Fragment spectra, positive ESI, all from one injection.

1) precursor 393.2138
231.1132=100 [C13H15N2O2+] 230.1293=94 [C13H16N3O+] 118.0867=92 [C5H12NO2+] 72.0816=91 [C4H10N+] 120.0812=87 [C8H10N+] 70.0660=73 [C4H8N+] 116.0711=61 [C5H10NO2+] 86.0972=45 [C5H12N+] 84.0815=44 [C5H10N+] 258.1244=43 [C14H16N3O2+] 375.2036=36 [C19H27N4O4+ (H2O lost)] 248.1404=31 [C13H18N3O2+] 110.0718=28 [C5H8N3+] 136.0761=27 [C8H10NO+] 114.0667=23 [C4H8N3O+] 84.0451=22 [C4H6NO+] 130.0868=16 [C6H12NO2+] 276.1350=16 [C14H18N3O3+]
Annotation?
[M+H]+ of C19H28N4O5; probably Gln-Phe-Val, CC(C)C(NC(=O)C(Cc1ccccc1)NC(=O)C(N)CCC(N)=O)C(=O)O or a near isomer. Likely class: Polypeptides. (p = 0.72). It comes off at 525 s.
Possible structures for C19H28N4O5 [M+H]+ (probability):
Gln-Phe-Val, CC(C)C(NC(=O)C(Cc1ccccc1)NC(=O)C(N)CCC(N)=O)C(=O)O 72%
something else 28%

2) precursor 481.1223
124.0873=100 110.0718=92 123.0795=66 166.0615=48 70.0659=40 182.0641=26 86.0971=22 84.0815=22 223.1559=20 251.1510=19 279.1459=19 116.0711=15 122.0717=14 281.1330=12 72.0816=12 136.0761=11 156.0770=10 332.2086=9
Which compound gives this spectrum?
Small ions: 156.0770 C6H10N3O2+, 124.0873 C6H10N3+, 116.0711 C5H10NO2+, 86.0971 C5H12N+, 84.0815 C5H10N+, 72.0816 C4H10N+, 70.0659 C4H8N+. It comes off at 526 s.

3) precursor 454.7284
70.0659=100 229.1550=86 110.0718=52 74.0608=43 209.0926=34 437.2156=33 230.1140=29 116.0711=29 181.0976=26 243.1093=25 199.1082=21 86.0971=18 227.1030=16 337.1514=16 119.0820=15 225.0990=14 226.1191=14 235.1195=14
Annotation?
Small ions: 119.0820 C4H11N2O2+, 116.0711 C5H10NO2+, 86.0971 C5H12N+, 74.0608 C3H8NO+, 70.0659 C4H8N+. It comes off at 527 s.

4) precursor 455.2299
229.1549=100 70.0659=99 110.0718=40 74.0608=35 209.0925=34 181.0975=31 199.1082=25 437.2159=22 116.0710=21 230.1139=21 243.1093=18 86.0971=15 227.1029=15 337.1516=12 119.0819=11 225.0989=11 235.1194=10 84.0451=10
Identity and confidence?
Tentative formulas, best first: C24H31N4O5+ (92% of fragment height). Top candidate: [M+H]+ of C24H30N4O5. Assuming C24H31N4O5+: assigned ions: 337.1516 C15H21N4O5+, 243.1093 C9H15N4O4+, 235.1194 C11H15N4O2+, 230.1139 C9H16N3O4+, 229.1549 C11H21N2O3+, 227.1029 C10H15N2O4+, 225.0989 C9H13N4O3+, 209.0925 C10H13N2O3+, 199.1082 C9H15N2O3+, 181.0975 C9H13N2O2+, 119.0819 C4H11N2O2+, 116.0710 C5H10NO2+, 110.0718 C5H8N3+, 86.0971 C5H12N+, 84.0451 C4H6NO+, 74.0608 C3H8NO+, 70.0659 C4H8N+. It comes off at 527 s.

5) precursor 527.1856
268.0790=100 147.0589=86 [C5H11N2OS+] 70.0660=43 [C4H8N+] 231.0439=30 229.1551=22 [C11H21N2O3+] 149.0747=19 [C5H13N2OS+] 380.1318=17 [C14H26N3O5S2+] 116.0711=13 [C5H10NO2+] 86.0971=11 [C5H12N+] 293.0997=10 84.0815=10 [C5H10N+] 110.0718=10 [C5H8N3+] 151.9838=9 251.0521=8 72.0816=8 [C4H10N+] 197.0419=8 181.0474=8 [C5H13N2OS2+] 114.0667=7 [C4H8N3O+]
What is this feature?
Ion C19H35N4O9S2+, likely [M+H]+ of C19H34N4O9S2; structure open. (p = 0.78). It comes off at 527 s.
Possible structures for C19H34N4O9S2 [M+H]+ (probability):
CC(C)(CO)C(O)C(=O)NCCC(=O)NCCSSCC(NC(=O)CCC(N)C(=O)O)C(=O)O (in silico) 13%
something else 87%

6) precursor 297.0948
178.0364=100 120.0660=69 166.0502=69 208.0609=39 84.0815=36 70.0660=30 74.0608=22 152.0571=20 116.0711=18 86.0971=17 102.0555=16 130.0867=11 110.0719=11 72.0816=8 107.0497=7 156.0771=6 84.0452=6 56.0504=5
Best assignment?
Tentative formulas, best first: C10H13N6O5+ (100% of fragment height). Small ions: 156.0771 C6H10N3O2+, 120.0660 C4H10NO3+, 116.0711 C5H10NO2+, 102.0555 C4H8NO2+, 86.0971 C5H12N+, 84.0815 C5H10N+, 84.0452 C4H6NO+, 74.0608 C3H8NO+, 72.0816 C4H10N+, 70.0660 C4H8N+, 56.0504 C3H6N+. It comes off at 527 s.

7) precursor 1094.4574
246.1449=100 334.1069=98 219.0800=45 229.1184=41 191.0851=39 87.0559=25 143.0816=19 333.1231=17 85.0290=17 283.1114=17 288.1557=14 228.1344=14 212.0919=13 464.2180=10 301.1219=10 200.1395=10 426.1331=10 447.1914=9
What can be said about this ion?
Small ions: 143.0816 C6H11N2O2+, 87.0559 C3H7N2O+, 85.0290 C4H5O2+. It comes off at 528 s.

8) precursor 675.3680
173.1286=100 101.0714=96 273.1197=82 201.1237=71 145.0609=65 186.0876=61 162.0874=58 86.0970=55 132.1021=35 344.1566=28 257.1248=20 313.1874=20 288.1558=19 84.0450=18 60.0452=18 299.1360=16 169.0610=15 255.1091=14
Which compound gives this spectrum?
Small ions: 169.0610 C7H9N2O3+, 145.0609 C5H9N2O3+, 101.0714 C4H9N2O+, 86.0970 C5H12N+, 84.0450 C4H6NO+, 60.0452 C2H6NO+. It comes off at 528 s.

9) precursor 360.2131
70.0659=100 [C4H8N+] 86.0971=100 [C5H12N+] 213.1238=67 [C10H17N2O3+] 217.1341=66 [C13H17N2O+] 201.1239=32 [C9H17N2O3+] 120.0812=29 [C8H10N+] 116.0710=26 [C5H10NO2+] 245.1290=23 [C14H17N2O2+] 229.1186=21 [C10H17N2O4+] 247.1297=15 [C10H19N2O5+] 84.0815=12 [C5H10N+] 72.0816=11 [C4H10N+] 183.1134=10 [C9H15N2O2+] 132.1022=9 [C6H14NO2+] 247.1102=8 [C13H15N2O3+] 177.0550=8 [C10H9O3+] 110.0718=5 [C5H8N3+] 130.0865=5 [C6H12NO2+]
What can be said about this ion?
Ion C16H30N3O6+, likely [M+H]+ of C16H29N3O6; structure open. (p = 0.84). It comes off at 529 s.

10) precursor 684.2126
120.0812=100 [C8H10N+] 193.0647=67 221.0748=61 [C11H13N2OS+] 279.0627=45 186.0881=39 [C7H12N3O3+] 189.1028=37 [C11H13N2O+] 277.1196=31 252.0983=31 [C11H14N3O4+] 249.1240=29 [C13H17N2O3+] 290.0811=28 226.0828=28 [C9H12N3O4+] 378.1128=26 346.1405=25 102.0555=24 [C4H8NO2+] 158.0927=23 [C6H12N3O2+] 70.0660=23 [C4H8N+] 307.0577=21 255.0629=20
Best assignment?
Ion C27H38N7O10S2+, likely [M+H]+ of C27H37N7O10S2; structure open. (p = 0.77). It comes off at 529 s.
Possible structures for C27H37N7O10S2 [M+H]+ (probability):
CC1NC(=O)C(CC(N)=O)NC(=O)C(CCC(=O)O)NC(=O)C(Cc2ccccc2)NC(=O)C(N)CSSCC(C(=O)O)NC1=O (in silico) 13%
something else 87%

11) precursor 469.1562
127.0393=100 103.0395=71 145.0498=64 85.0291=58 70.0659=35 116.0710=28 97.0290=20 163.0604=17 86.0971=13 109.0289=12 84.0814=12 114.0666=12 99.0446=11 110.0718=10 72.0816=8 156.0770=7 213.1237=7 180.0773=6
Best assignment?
Tentative formulas, best first: C19H25N4O10+ (100% of fragment height). Precursor loses C12H20O10 to 145.0498. Small ions: 156.0770 C6H10N3O2+, 116.0710 C5H10NO2+, 103.0395 C4H7O3+, 99.0446 C5H7O2+, 97.0290 C5H5O2+, 86.0971 C5H12N+, 85.0291 C4H5O2+, 84.0814 C5H10N+, 72.0816 C4H10N+, 70.0659 C4H8N+. It comes off at 531 s.

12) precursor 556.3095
229.0933=100 342.1777=40 [C14H24N5O5+] 86.0971=23 [C5H12N+] 212.0670=17 [C8H10N3O4+] 116.0711=8 [C5H10NO2+] 184.0721=8 [C7H10N3O3+] 70.0659=7 [C4H8N+] 87.0559=6 [C3H7N2O+] 325.1513=6 [C14H21N4O5+] 314.1831=6 201.0988=6 [C7H13N4O3+] 72.0816=5 [C4H10N+] 297.1565=5 324.1672=3 215.1394=3 195.0405=3 110.0717=2 136.0621=2
Identity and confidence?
Tentative composition C24H42N7O8+. (p = 0.59). It comes off at 532 s.
Possible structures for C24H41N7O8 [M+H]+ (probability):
CC(C)CC(NC(=O)C(CC(N)=O)NC(=O)C(CC(N)=O)NC(=O)C(N)C(C)C)C(=O)N1CCCC1C(=O)O 17%
CCC(C)C(NC(=O)C(CC(N)=O)NC(=O)C(N)CC(N)=O)C(=O)N1CCCC1C(=O)NC(C(=O)O)C(C)C (in silico) 9%
something else 74%

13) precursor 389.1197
97.0290=100 [C5H5O2+] 113.0350=49 [C4H5N2O2+] 201.1240=28 [C9H17N2O3+] 86.0971=27 [C5H12N+] 70.0660=24 [C4H8N+] 84.0815=20 [C5H10N+] 156.0772=20 116.0711=16 [C5H10NO2+] 110.0718=14 115.0395=12 127.0394=10 [C6H7O3+] 120.0812=8 [C8H10N+] 72.0816=8 [C4H10N+] 187.1447=8 130.0867=7 [C6H12NO2+] 74.0609=7 [C3H8NO+] 223.0721=6 [C10H11N2O4+] 133.0502=6 [C5H9O4+]
Identity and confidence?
Tentative composition C15H21N2O10+. (p = 0.61). It comes off at 532 s.
Possible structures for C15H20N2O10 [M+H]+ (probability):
CCOC(=O)OC1C(CO)OC(n2ccc(=O)[nH]c2=O)C1OC(=O)OCC 7%
O=c1ccn(C2OC(COC3OC(CO)C(O)C3O)C3OCOC32)c(=O)[nH]1 6%
O=C(O)CCOC1C(CO)OC(n2ccc(=O)[nH]c2=O)C1OCCC(=O)O 4%
something else 83%

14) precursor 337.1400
221.0450=100 [C11H9O5+] 234.1244=74 207.0658=64 [C11H11O4+] 70.0653=49 [C4H8N+] 203.0345=45 [C11H7O4+] 72.0816=42 [C4H10N+] 205.0501=39 [C11H9O4+] 84.0815=37 [C5H10N+] 120.0813=27 [C8H10N+] 320.1184=24 89.1080=23 [C4H13N2+] 86.0972=23 [C5H12N+] 116.0711=20 [C5H10NO2+] 154.1231=19 [C9H16NO+] 249.0399=19 [C12H9O6+ (C4H12N2 lost)] 110.0719=16 182.1180=15 [C10H16NO2+] 177.0551=15 [C10H9O3+]
What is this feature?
Ion C16H21N2O6+, likely [M+H]+ of C16H20N2O6; structure open. (p = 0.84). It comes off at 532 s.

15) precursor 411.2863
70.0660=100 [C4H8N+] 72.0816=59 [C4H10N+] 375.2650=48 [C22H35N2O3+ (2 H2O lost)] 84.0815=47 [C5H10N+] 116.0711=39 [C5H10NO2+] 110.0718=36 86.0971=36 [C5H12N+] 358.2383=31 [C22H32NO3+ (2 H2O + NH3 lost)] 269.1546=27 156.0771=27 120.0813=21 [C8H10N+] 152.0573=18 393.2763=18 [C22H37N2O4+ (H2O lost)] 172.1337=15 [C9H18NO2+] 130.0867=15 [C6H12NO2+] 136.0762=13 [C8H10NO+] 85.0291=13 [C4H5O2+] 84.0452=12 [C4H6NO+]
Annotation?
Ion C22H39N2O5+, likely [M+H]+ of C22H38N2O5; structure open. (p = 0.80). It comes off at 533 s.

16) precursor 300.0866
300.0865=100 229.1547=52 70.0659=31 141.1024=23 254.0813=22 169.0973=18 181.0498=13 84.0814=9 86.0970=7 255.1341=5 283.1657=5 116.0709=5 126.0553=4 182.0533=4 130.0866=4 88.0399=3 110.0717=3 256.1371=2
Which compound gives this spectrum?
Precursor loses CH2O2 to 254.0813. Small ions: 116.0709 C5H10NO2+, 88.0399 C3H6NO2+, 86.0970 C5H12N+, 84.0814 C5H10N+, 70.0659 C4H8N+. It comes off at 533 s.

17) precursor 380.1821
72.0815=100 [C4H10N+] 217.0915=79 216.0883=73 [C9H14NO5+] 287.0968=73 166.0864=45 [C9H12NO2+] 187.1080=43 [C8H15N2O3+] 281.1137=38 [C13H17N2O5+ (C5H9NO lost)] 215.1030=37 [C9H15N2O4+] 286.0936=34 120.0811=34 [C8H10N+] 169.0974=27 [C8H13N2O2+] 70.0659=23 [C4H8N+] 86.0970=18 [C5H12N+] 84.0814=18 [C5H10N+] 235.1078=15 [C12H15N2O3+] 116.0710=13 [C5H10NO2+] 247.1022=11 110.0718=11 [C5H8N3+]
Annotation?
Tentatively Val-Asp-Phe, CC(C)C(N)C(=O)NC(CC(=O)O)C(=O)NC(Cc1ccccc1)C(=O)O or a related isomer (C18H25N3O6, [M+H]+). Likely class: Polypeptides. (p = 0.65). It comes off at 533 s.
Possible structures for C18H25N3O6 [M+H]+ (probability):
Val-Asp-Phe, CC(C)C(N)C(=O)NC(CC(=O)O)C(=O)NC(Cc1ccccc1)C(=O)O 65%
something else 35%

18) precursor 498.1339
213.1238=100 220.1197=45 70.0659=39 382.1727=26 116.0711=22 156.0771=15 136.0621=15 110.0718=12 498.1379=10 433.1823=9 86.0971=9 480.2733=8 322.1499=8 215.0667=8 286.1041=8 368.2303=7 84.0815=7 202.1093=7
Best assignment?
Small ions: 156.0771 C6H10N3O2+, 116.0711 C5H10NO2+, 86.0971 C5H12N+, 84.0815 C5H10N+, 70.0659 C4H8N+. It comes off at 534 s.

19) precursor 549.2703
200.1397=100 [C9H18N3O2+] 74.0608=63 [C3H8NO+] 173.0924=60 [C7H13N2O3+] 228.1345=56 [C10H18N3O3+] 86.0971=47 [C5H12N+] 311.1720=47 [C14H23N4O4+] 145.0974=42 [C6H13N2O2+] 150.0586=38 70.0659=25 [C4H8N+] 211.1081=25 [C10H15N2O3+] 183.1132=20 [C9H15N2O2+] 221.0957=15 [C14H11N3+•] 155.1181=13 [C8H15N2O+] 116.0710=12 [C5H10NO2+] 110.0717=12 [C5H8N3+] 84.0815=12 [C5H10N+] 250.1189=11 [C12H16N3O3+] 87.0559=11 [C3H7N2O+]
Which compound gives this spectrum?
Tentative composition C30H37N4O6+. This ion alone may not settle the call. (p = 0.70). It comes off at 535 s.

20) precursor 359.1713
70.0659=100 [C4H8N+] 86.0971=27 [C5H12N+] 155.0818=17 [C7H11N2O2+] 200.1398=16 [C9H18N3O2+] 188.0710=14 [C11H10NO2+] 262.1191=12 [C13H16N3O3+ (C5H7NO lost)] 127.0870=10 [C6H11N2O+] 159.0920=9 [C10H11N2+] 116.0710=9 [C5H10NO2+] 84.0815=8 [C5H10N+] 205.0977=8 [C11H13N2O2+] 217.1341=7 [C13H17N2O+] 213.1239=6 [C10H17N2O3+] 120.0812=6 [C8H10N+] 183.1133=5 [C9H15N2O2+] 110.0718=4 [C5H8N3+] 143.1182=4 155.1179=4
What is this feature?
[M+H]+ of C18H22N4O4; probably O=C(CNC(=O)C1CCCN1)NC(Cc1c[nH]c2ccccc12)C(=O)O or a near isomer. (p = 0.75). It comes off at 535 s.
Possible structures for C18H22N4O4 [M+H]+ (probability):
O=C(CNC(=O)C1CCCN1)NC(Cc1c[nH]c2ccccc12)C(=O)O 75%
something else 25%

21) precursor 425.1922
425.1922=100 [precursor] 70.0659=65 [C4H8N+] 312.1922=53 183.1495=39 [C10H19N2O+] 215.1394=31 [C10H19N2O3+] 211.1445=28 [C11H19N2O2+] 86.0971=18 [C5H12N+] 213.1238=16 [C10H17N2O3+] 126.0553=8 [C6H8NO2+] 365.1711=8 [C18H25N2O6+ (C2H4O2 lost)] 116.0710=7 [C5H10NO2+] 363.1916=6 [C19H27N2O5+ (CH2O3 lost)] 147.0919=6 [C9H11N2+] 98.0606=6 [C5H8NO+] 123.0556=6 [C6H7N2O+] 84.0815=5 [C5H10N+] 341.1502=4 [C19H21N2O4+ (CH8O4 lost)] 110.0717=4
What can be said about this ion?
Ion C20H29N2O8+, likely [M+H]+ of C20H28N2O8; structure open. A better scan would help confirm this. (p = 0.75). It comes off at 537 s.

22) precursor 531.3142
86.0971=100 [C5H12N+] 143.1182=40 [C7H15N2O+] 299.1719=31 214.1555=31 [C10H20N3O2+] 242.1504=27 [C11H20N3O3+] 208.0609=23 [C10H10NO4+] 110.0718=22 [C5H8N3+] 162.0552=22 [C9H8NO2+] 156.0771=21 [C6H10N3O2+] 197.1291=20 [C10H17N2O2+] 196.1450=19 [C10H18N3O+] 116.0711=18 [C5H10NO2+] 281.1615=18 159.0920=17 [C10H11N2+] 367.2348=16 190.0503=15 [C10H8NO3+] 224.1401=15 [C11H18N3O2+] 225.1238=14 [C11H17N2O3+]
Identity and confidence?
Tentative composition C23H43N6O8+. This ion alone may not settle the call. (p = 0.65). It comes off at 537 s.

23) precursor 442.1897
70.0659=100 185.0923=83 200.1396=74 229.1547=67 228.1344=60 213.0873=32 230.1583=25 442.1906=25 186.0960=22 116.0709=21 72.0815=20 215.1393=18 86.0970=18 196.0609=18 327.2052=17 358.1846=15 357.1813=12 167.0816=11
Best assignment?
Small ions: 116.0709 C5H10NO2+, 86.0970 C5H12N+, 72.0815 C4H10N+, 70.0659 C4H8N+. It comes off at 538 s.

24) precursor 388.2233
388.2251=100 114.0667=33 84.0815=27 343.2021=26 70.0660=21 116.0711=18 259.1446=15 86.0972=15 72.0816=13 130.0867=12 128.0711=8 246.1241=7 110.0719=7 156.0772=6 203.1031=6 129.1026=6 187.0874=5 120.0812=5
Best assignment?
Tentative formulas, best first: C21H30N3O4+ (100% of fragment height). Precursor loses CH3NO to 343.2021. Small ions: 156.0772 C6H10N3O2+, 120.0812 C8H10N+, 116.0711 C5H10NO2+, 86.0972 C5H12N+, 84.0815 C5H10N+, 72.0816 C4H10N+, 70.0660 C4H8N+. It comes off at 538 s.

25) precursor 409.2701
70.0660=100 [C4H8N+] 72.0816=87 [C4H10N+] 86.0972=63 [C5H12N+] 156.0771=60 84.0815=56 [C5H10N+] 116.0711=47 [C5H10NO2+] 110.0719=45 120.0813=32 [C8H10N+] 267.1388=26 136.0761=23 [C8H10NO+] 373.2495=23 [C22H33N2O3+ (2 H2O lost)] 180.0774=18 338.2123=18 [C22H28NO2+ (H9NO3 lost)] 130.0867=18 [C6H12NO2+] 84.0452=17 [C4H6NO+] 218.1180=16 [C13H16NO2+] 201.1243=15 [C9H17N2O3+] 204.0665=14 [C11H10NO3+]
What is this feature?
Ion C22H37N2O5+, likely [M+H]+ of C22H36N2O5; structure open. (p = 0.79). It comes off at 539 s.

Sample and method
Source: Mus musculus
Instrument: Q-Exactive
Study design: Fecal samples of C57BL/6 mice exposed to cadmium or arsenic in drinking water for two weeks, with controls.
Material: feces
Medium: drinking water
Strain: C57BL/6
Time: 2 weeks exposure
Method: nanoLC Q-Exactive positive DDA
Data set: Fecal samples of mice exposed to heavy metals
